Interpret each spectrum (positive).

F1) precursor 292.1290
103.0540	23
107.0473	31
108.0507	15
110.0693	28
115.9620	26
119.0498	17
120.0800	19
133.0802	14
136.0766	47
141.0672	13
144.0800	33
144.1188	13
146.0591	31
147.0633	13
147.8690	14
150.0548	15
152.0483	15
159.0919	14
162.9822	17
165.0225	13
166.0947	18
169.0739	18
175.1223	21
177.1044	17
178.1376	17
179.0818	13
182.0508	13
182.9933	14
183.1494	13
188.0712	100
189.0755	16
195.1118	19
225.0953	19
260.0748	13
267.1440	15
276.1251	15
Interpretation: Tentative formulas, best first: C14H18N3O4+ (score 0.43, explains 73%); C12H23NO5P+ (score 0.11, explains 73%). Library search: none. Elutes at 1.8 min.

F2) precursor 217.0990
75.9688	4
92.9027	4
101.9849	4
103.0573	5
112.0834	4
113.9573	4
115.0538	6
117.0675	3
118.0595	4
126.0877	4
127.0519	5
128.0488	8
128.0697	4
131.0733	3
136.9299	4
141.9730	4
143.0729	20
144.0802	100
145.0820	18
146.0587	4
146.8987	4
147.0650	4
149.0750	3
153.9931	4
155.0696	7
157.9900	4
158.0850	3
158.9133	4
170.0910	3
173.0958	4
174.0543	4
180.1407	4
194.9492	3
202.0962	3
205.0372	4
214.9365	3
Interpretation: Ion formula probably C12H13N2O2+. Estimated probability 0.84. Elutes at 1.9 min.
Peaks: m/z 144.0802 C10H10N+ (C2H3NO2 lost); m/z 128.0488 C9H6N+ (C3H7NO2 lost); m/z 127.0519 C5H7N2O2+ (C7H6 lost); m/z 115.0538 C9H7+

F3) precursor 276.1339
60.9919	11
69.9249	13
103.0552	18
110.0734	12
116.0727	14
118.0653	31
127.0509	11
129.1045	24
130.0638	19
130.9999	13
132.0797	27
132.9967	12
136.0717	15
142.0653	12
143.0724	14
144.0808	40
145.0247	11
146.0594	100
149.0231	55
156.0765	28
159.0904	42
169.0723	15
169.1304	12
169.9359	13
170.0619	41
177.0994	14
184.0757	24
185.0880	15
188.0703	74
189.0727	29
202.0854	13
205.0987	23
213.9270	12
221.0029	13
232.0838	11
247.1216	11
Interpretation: Ion formula probably C14H18N3O3+. Class: Carboxylic acids and derivatives. Estimated probability 0.59. Elutes at 1.9 min.
Ranked candidates for C14H17N3O3 [M+H]+: Alanyl-tryptophan, CC(N)C(=O)NC(Cc1c[nH]c2ccccc12)C(=O)O 34%; CNCC(=O)NC(Cc1c[nH]c2ccccc12)C(=O)O 5%; tryptophylalanine, CC(NC(=O)C(N)Cc1c[nH]c2ccccc12)C(=O)O 5%; none of these 56%
Peaks: m/z 205.0987 C11H13N2O2+ (C3H5NO lost); m/z 202.0854 C12H12NO2+ (C2H6N2O lost); m/z 188.0703 C11H10NO2+ (C3H8N2O lost); m/z 184.0757 C12H10NO+ (C2H8N2O2 lost); m/z 170.0619 C11H8NO+; m/z 159.0904 C10H11N2+; m/z 156.0765 C6H10N3O2+; m/z 149.0231 C8H5O3+; m/z 146.0594 C9H8NO+; m/z 144.0808 C10H10N+; m/z 142.0653 C10H8N+; m/z 136.0717 C3H10N3O3+; m/z 132.0797 C9H10N+; m/z 130.0638 C9H8N+; m/z 127.0509 C5H7N2O2+; m/z 118.0653 C8H8N+; m/z 103.0552 C8H7+; m/z 60.9919 CHO3+

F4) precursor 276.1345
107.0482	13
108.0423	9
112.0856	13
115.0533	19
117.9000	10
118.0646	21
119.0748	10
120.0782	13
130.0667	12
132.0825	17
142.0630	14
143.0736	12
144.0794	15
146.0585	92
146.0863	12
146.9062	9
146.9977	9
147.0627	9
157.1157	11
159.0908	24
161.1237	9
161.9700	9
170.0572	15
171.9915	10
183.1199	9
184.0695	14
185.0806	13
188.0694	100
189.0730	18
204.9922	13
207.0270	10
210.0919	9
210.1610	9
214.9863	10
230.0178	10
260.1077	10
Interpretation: Ion C14H18N3O3+, likely [M+H]+ of C14H17N3O3; structure open. Estimated probability 0.76. Elutes at 1.9 min.
Ranked candidates for C14H17N3O3 [M+H]+: Alanyl-tryptophan, CC(N)C(=O)NC(Cc1c[nH]c2ccccc12)C(=O)O 30%; 2-(ethylcarbamoylamino)-3-(1H-indol-3-yl)propanoic acid, CCNC(=O)NC(Cc1c[nH]c2ccccc12)C(=O)O 6%; 2-(3-aminopropanoylamino)-3-(1H-indol-3-yl)propanoic acid, NCCC(=O)NC(Cc1c[nH]c2ccccc12)C(=O)O (in silico) 6%; tryptophylalanine, CC(NC(=O)C(N)Cc1c[nH]c2ccccc12)C(=O)O 4%; none of these 54%
Peaks: m/z 188.0694 C11H10NO2+ (C3H8N2O lost); m/z 170.0572 C6H8N3O3+; m/z 159.0908 C10H11N2+; m/z 146.0585 C9H8NO+; m/z 144.0794 C10H10N+; m/z 132.0825 C9H10N+; m/z 130.0667 C9H8N+; m/z 118.0646 C8H8N+; m/z 115.0533 C9H7+; m/z 112.0856 C5H10N3+; m/z 107.0482 C7H7O+

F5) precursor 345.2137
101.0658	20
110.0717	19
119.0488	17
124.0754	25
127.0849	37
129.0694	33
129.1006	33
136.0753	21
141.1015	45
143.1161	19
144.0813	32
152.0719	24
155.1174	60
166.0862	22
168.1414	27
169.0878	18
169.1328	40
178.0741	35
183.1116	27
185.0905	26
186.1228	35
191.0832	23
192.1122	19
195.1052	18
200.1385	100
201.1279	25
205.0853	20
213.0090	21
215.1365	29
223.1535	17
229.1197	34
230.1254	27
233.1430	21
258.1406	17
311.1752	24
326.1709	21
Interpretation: Tentative formulas, best first: C15H29N4O5+ (score 0.08, explains 91%). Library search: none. Elutes at 1.9 min.

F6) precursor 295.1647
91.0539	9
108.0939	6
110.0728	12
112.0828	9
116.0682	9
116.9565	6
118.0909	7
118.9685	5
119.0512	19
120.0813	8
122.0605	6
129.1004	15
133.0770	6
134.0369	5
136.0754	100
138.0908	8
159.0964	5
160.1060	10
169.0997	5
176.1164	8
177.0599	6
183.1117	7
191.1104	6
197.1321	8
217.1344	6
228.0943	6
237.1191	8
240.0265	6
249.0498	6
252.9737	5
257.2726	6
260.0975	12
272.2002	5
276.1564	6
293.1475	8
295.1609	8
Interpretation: Ion C15H23N2O4+, likely [M+H]+ of C15H22N2O4; structure open. Class: Carboxylic acids and derivatives. Estimated probability 0.85. Elutes at 2.0 min.
Peaks: m/z 217.1344 C13H17N2O+ (C2H6O3 lost); m/z 183.1117 C9H15N2O2+; m/z 169.0997 C13H13+; m/z 138.0908 C8H12NO+; m/z 136.0754 C8H10NO+; m/z 133.0770 C8H9N2+; m/z 122.0605 C7H8NO+; m/z 91.0539 C7H7+

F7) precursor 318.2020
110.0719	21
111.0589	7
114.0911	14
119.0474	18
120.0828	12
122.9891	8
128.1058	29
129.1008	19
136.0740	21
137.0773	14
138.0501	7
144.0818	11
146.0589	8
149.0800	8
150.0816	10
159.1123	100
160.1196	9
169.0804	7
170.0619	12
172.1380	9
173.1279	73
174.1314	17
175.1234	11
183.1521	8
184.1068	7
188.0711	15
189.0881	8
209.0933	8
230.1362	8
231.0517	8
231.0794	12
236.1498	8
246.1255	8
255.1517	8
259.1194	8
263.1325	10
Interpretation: Ion formula probably C14H28N3O5+. Estimated probability 0.76. Elutes at 2.1 min.
Ranked candidates for C14H27N3O5 [M+H]+: Ser-Val-Ile, CCC(C)C(NC(=O)C(NC(=O)C(N)CO)C(C)C)C(=O)O 5%; Ser-Val-Leu, CC(C)CC(NC(=O)C(NC(=O)C(N)CO)C(C)C)C(=O)O 4%; Val-Ser-Ile, CCC(C)C(NC(=O)C(CO)NC(=O)C(N)C(C)C)C(=O)O 3%; none of these 88%
Peaks: m/z 236.1498 C10H22NO5+ (C4H6N2 lost); m/z 230.1362 C11H20NO4+ (C3H8N2O lost); m/z 189.0881 C7H13N2O4+; m/z 184.1068 C8H14N3O2+; m/z 175.1234 C11H15N2+; m/z 173.1279 C8H17N2O2+; m/z 170.0619 C11H8NO+; m/z 169.0804 C4H13N2O5+; m/z 159.1123 C7H15N2O2+; m/z 149.0800 C6H13O4+; m/z 146.0589 C9H8NO+; m/z 144.0818 C10H10N+; m/z 136.0740 C8H10NO+; m/z 129.1008 C6H13N2O+; m/z 128.1058 C7H14NO+; m/z 114.0911 C6H12NO+; m/z 110.0719 C5H8N3+

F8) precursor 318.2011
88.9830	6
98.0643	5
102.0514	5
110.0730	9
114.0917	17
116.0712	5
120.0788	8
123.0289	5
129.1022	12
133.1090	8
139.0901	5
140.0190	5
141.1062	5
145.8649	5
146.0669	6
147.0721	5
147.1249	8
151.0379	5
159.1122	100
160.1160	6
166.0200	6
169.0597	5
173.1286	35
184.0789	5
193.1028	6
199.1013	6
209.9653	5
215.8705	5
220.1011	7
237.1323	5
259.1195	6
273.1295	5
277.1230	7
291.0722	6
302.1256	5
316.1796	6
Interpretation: Ion C14H28N3O5+, likely [M+H]+ of C14H27N3O5; structure open. A better scan would help confirm this. Estimated probability 0.73. Elutes at 2.1 min.
Peaks: m/z 173.1286 C8H17N2O2+; m/z 169.0597 C7H9N2O3+; m/z 159.1122 C7H15N2O2+; m/z 129.1022 C6H13N2O+; m/z 123.0289 C3H7O5+; m/z 116.0712 C5H10NO2+; m/z 114.0917 C6H12NO+

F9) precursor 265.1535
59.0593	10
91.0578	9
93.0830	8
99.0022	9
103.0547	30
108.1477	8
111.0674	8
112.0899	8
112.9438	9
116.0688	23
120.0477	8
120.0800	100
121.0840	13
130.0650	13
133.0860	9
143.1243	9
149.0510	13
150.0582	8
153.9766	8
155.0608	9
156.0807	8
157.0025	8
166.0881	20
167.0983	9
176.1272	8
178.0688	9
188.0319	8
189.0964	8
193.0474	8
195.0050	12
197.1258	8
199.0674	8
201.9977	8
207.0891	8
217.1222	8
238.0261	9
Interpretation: Ion C14H21N2O3+, likely [M+H]+ of C14H20N2O3; structure open. Class: Carboxylic acids and derivatives. Estimated probability 0.79. Elutes at 2.1 min.
Peaks: m/z 176.1272 C8H18NO3+ (C6H3N lost); m/z 166.0881 C9H12NO2+ (C5H9NO lost); m/z 156.0807 C11H10N+; m/z 130.0650 C9H8N+; m/z 103.0547 C8H7+; m/z 59.0593 C2H7N2+

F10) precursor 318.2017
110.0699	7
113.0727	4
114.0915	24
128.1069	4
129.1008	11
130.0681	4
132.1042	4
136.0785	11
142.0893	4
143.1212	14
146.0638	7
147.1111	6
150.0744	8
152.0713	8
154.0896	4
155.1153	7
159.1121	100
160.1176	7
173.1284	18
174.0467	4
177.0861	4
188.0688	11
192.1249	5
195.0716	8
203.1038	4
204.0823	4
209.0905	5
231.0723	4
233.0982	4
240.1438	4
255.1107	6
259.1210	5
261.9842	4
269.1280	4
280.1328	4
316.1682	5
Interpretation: Ion C14H28N3O5+, likely [M+H]+ of C14H27N3O5; structure open. Class: Carboxylic acids and derivatives. Estimated probability 0.78. Elutes at 2.2 min.
Ranked candidates for C14H27N3O5 [M+H]+: Ser-Val-Leu, CC(C)CC(NC(=O)C(NC(=O)C(N)CO)C(C)C)C(=O)O 5%; Val-Ser-Ile, CCC(C)C(NC(=O)C(CO)NC(=O)C(N)C(C)C)C(=O)O 4%; Ser-Val-Ile, CCC(C)C(NC(=O)C(NC(=O)C(N)CO)C(C)C)C(=O)O 3%; none of these 88%
Peaks: m/z 192.1249 C8H18NO4+; m/z 173.1284 C8H17N2O2+; m/z 159.1121 C7H15N2O2+; m/z 152.0713 C8H10NO2+; m/z 150.0744 C5H12NO4+; m/z 147.1111 C6H15N2O2+; m/z 129.1008 C6H13N2O+; m/z 114.0915 C6H12NO+; m/z 110.0699 C5H8N3+

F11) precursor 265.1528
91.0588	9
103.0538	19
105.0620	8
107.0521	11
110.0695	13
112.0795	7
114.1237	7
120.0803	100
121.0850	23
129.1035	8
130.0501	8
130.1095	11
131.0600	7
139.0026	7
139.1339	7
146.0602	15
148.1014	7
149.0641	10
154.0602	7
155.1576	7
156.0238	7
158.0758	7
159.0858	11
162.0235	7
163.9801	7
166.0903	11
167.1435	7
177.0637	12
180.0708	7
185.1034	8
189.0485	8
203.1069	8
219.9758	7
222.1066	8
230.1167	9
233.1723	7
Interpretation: Ion C14H21N2O3+, likely [M+H]+ of C14H20N2O3; structure open. A better scan would help confirm this. Estimated probability 0.73. Elutes at 2.2 min.
Peaks: m/z 230.1167 C14H16NO2+ (H2O + NH3 lost); m/z 203.1069 C13H15O2+ (CH6N2O lost); m/z 167.1435 C11H19O+ (C3H2N2O2 lost); m/z 146.0602 C9H8NO+; m/z 131.0600 C8H7N2+; m/z 130.0501 C5H8NO3+; m/z 129.1035 C6H13N2O+; m/z 103.0538 C8H7+

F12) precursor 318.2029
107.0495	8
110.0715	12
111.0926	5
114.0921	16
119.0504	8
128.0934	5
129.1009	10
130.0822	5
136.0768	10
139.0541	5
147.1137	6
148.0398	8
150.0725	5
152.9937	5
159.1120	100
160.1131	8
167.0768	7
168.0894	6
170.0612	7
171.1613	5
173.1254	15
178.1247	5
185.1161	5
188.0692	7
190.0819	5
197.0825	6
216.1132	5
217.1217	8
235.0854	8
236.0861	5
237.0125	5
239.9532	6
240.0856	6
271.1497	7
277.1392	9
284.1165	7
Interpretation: Ion formula probably C14H28N3O5+. A better scan would help confirm this. Estimated probability 0.88. Elutes at 2.2 min.
Ranked candidates for C14H27N3O5 [M+H]+: Ser-Val-Leu, CC(C)CC(NC(=O)C(NC(=O)C(N)CO)C(C)C)C(=O)O 6%; Val-Ser-Ile, CCC(C)C(NC(=O)C(CO)NC(=O)C(N)C(C)C)C(=O)O 5%; Ser-Val-Ile, CCC(C)C(NC(=O)C(NC(=O)C(N)CO)C(C)C)C(=O)O 5%; none of these 84%
Peaks: m/z 216.1132 C12H14N3O+; m/z 190.0819 C6H12N3O4+; m/z 178.1247 C11H16NO+; m/z 170.0612 C11H8NO+; m/z 159.1120 C7H15N2O2+; m/z 148.0398 C8H6NO2+; m/z 147.1137 C6H15N2O2+; m/z 139.0541 C11H7+; m/z 136.0768 C8H10NO+; m/z 129.1009 C6H13N2O+; m/z 119.0504 C8H7O+; m/z 114.0921 C6H12NO+; m/z 111.0926 C6H11N2+; m/z 110.0715 C5H8N3+; m/z 107.0495 C7H7O+

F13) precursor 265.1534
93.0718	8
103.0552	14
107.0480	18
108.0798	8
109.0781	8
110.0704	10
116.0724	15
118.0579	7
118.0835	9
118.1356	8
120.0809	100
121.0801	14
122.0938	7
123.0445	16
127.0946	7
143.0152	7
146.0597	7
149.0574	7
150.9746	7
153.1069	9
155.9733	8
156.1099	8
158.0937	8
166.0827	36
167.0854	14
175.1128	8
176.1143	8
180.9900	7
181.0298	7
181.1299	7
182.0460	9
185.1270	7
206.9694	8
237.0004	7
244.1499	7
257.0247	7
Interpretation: Ion C14H21N2O3+, likely [M+H]+ of C14H20N2O3; structure open. A better scan would help confirm this. Estimated probability 0.73. Elutes at 2.2 min.
Peaks: m/z 185.1270 C9H17N2O2+ (C5H4O lost); m/z 175.1128 C12H15O+ (C2H6N2O2 lost); m/z 146.0597 C9H8NO+; m/z 123.0445 C7H7O2+; m/z 116.0724 C5H10NO2+; m/z 108.0798 C7H10N+; m/z 107.0480 C7H7O+; m/z 103.0552 C8H7+; m/z 93.0718 C7H9+

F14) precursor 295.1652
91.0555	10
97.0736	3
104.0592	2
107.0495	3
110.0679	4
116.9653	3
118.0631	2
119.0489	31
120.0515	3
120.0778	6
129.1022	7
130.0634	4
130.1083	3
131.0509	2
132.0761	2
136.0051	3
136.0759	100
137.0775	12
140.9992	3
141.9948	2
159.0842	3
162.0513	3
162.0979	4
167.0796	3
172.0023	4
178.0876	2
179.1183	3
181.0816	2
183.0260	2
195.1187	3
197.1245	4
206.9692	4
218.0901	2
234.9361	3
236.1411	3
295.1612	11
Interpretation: Likely H-Tyr-Leu-OH, CC(C)CC(NC(=O)C(N)Cc1ccc(O)cc1)C(=O)O or a close isomer (C15H22N2O4, [M+H]+). Class: Carboxylic acids and derivatives. Estimated probability 0.89. Elutes at 2.3 min.
Ranked candidates for C15H22N2O4 [M+H]+: H-Tyr-Leu-OH, CC(C)CC(NC(=O)C(N)Cc1ccc(O)cc1)C(=O)O 38%; H-Tyr-Ile-OH, CCC(C)C(NC(=O)C(N)Cc1ccc(O)cc1)C(=O)O 9%; none of these 53%
Peaks: m/z 136.0759 C8H10NO+; m/z 130.0634 C9H8N+; m/z 129.1022 C6H13N2O+; m/z 119.0489 C8H7O+; m/z 91.0555 C7H7+

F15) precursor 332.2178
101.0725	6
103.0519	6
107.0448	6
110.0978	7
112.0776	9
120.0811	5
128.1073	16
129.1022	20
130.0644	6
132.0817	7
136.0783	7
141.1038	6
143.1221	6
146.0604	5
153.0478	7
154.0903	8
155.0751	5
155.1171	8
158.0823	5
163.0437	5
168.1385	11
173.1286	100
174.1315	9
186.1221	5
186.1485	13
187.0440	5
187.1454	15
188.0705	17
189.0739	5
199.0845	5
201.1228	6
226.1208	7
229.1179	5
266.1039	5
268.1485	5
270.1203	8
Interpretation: Ion C15H30N3O5+, likely [M+H]+ of C15H29N3O5; structure open. A better scan would help confirm this. Estimated probability 0.89. Elutes at 2.3 min.
Peaks: m/z 229.1179 C10H17N2O4+; m/z 201.1228 C9H17N2O3+; m/z 187.1454 C9H19N2O2+; m/z 186.1485 C10H20NO2+; m/z 186.1221 C8H16N3O2+; m/z 173.1286 C8H17N2O2+; m/z 168.1385 C10H18NO+; m/z 158.0823 C7H12NO3+; m/z 155.1171 C8H15N2O+; m/z 146.0604 C9H8NO+; m/z 141.1038 C7H13N2O+; m/z 132.0817 C9H10N+; m/z 130.0644 C9H8N+; m/z 129.1022 C6H13N2O+; m/z 128.1073 C7H14NO+; m/z 112.0776 C6H10NO+; m/z 110.0978 C7H12N+; m/z 107.0448 C2H7N2O3+; m/z 103.0519 C3H7N2O2+; m/z 101.0725 C4H9N2O+

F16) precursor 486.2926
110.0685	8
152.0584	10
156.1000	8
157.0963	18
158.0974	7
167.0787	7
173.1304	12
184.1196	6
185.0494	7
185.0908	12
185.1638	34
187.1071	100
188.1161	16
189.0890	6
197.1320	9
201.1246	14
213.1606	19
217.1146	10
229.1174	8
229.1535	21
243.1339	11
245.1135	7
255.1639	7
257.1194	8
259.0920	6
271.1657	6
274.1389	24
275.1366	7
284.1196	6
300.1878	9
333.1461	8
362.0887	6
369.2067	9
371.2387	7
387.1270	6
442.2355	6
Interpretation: Ion C22H40N5O7+, likely [M+H]+ of C22H39N5O7; structure open. Class: Polypeptides. A better scan would help confirm this. Estimated probability 0.84. Elutes at 2.3 min.
Ranked candidates for C22H39N5O7 [M+H]+: CC(C)CC(NC(=O)C(N)C(C)C)C(=O)NC(CO)C(=O)N1CCCC1C(=O)NC(C)C(=O)O 28%; CCC(C)C(NC(=O)C(N)C(C)C)C(=O)NC(CO)C(=O)N1CCCC1C(=O)NC(C)C(=O)O (in silico) 4%; none of these 68%
Peaks: m/z 300.1878 C9H26N5O6+; m/z 284.1196 C7H18N5O7+; m/z 275.1366 C10H19N4O5+; m/z 271.1657 C13H23N2O4+; m/z 259.0920 C10H15N2O6+; m/z 257.1194 C16H17O3+; m/z 255.1639 C8H23N4O5+; m/z 245.1135 C10H17N2O5+; m/z 243.1339 C11H19N2O4+; m/z 229.1535 C11H21N2O3+; m/z 229.1174 C10H17N2O4+; m/z 213.1606 C11H21N2O2+; m/z 201.1246 C9H17N2O3+; m/z 197.1320 C15H17+; m/z 187.1071 C8H15N2O3+; m/z 185.1638 C10H21N2O+; m/z 184.1196 C7H14N5O+; m/z 173.1304 C8H17N2O2+; m/z 157.0963 C7H13N2O2+

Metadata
Sample origin: Homo sapiens
Acquired on: maXis
Study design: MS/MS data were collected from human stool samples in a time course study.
Material: stool
Method: maXis instrument, MS/MS
Dataset: Human Stool Study from Human Stool
Tags: Human, Time Course, Stool
